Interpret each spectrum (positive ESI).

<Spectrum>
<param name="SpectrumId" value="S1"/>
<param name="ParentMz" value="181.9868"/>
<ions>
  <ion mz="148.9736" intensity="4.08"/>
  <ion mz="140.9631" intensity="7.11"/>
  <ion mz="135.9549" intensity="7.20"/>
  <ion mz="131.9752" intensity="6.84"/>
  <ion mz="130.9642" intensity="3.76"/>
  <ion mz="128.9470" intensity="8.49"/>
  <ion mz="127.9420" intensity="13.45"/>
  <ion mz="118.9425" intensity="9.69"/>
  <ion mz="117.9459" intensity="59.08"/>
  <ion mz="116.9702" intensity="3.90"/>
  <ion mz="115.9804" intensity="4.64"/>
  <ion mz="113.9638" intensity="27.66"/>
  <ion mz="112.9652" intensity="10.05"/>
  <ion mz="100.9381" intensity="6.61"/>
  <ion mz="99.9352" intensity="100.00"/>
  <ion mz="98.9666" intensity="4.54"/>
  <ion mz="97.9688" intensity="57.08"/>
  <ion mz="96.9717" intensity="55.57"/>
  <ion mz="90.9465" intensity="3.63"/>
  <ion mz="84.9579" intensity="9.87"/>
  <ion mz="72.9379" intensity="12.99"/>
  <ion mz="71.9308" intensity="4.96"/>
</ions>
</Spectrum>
Reads as inorganic or metal-containing ion. Confidence 0.65. Eluted at 0.2 min.

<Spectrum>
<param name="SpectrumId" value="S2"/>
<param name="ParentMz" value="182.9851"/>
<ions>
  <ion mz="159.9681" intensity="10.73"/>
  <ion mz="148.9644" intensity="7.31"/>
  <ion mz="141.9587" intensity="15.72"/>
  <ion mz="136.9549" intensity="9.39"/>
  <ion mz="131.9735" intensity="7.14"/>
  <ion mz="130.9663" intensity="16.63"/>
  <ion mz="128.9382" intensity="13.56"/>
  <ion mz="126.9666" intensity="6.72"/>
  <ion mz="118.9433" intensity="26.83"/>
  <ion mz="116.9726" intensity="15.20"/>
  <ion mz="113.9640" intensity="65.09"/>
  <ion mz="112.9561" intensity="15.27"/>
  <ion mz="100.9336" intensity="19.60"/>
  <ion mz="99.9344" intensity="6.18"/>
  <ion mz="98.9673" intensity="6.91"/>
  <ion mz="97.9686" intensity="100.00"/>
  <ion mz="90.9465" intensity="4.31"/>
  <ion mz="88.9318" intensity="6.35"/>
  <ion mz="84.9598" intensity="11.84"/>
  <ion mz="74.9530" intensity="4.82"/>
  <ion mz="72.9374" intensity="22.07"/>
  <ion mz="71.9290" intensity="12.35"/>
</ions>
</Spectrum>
Reads as inorganic or metal-containing ion. Confidence 0.80. Eluted at 0.2 min.

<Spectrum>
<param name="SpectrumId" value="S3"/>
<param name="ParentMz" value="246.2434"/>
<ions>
  <ion mz="246.2435" intensity="100.00" label="C14H32NO2+ precursor"/>
  <ion mz="229.2349" intensity="4.37"/>
  <ion mz="228.2328" intensity="24.77" label="C14H30NO+ (H2O lost)"/>
  <ion mz="141.9593" intensity="4.37"/>
  <ion mz="132.9655" intensity="4.54"/>
  <ion mz="124.0875" intensity="4.81"/>
  <ion mz="106.0862" intensity="13.34" label="C4H12NO2+"/>
  <ion mz="102.0937" intensity="4.16"/>
  <ion mz="88.0769" intensity="13.06"/>
</ions>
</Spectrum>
Composition C14H32NO2+; not identified further. This scan alone may not settle the call. Confidence 0.98. Eluted at 4.6 min.
Ranked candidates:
  2-[decyl(2-hydroxyethyl)amino]ethanol, CCCCCCCCCCN(CCO)CCO as [M+H]+, p=39%
  Myristic acid, CCCCCCCCCCCCCC(=O)O as [M+NH4]+, p=11%
  none of these, p=50%

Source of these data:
Instrument: maXis
Run type: blank
Method: C18 positive ESI maXis
Study: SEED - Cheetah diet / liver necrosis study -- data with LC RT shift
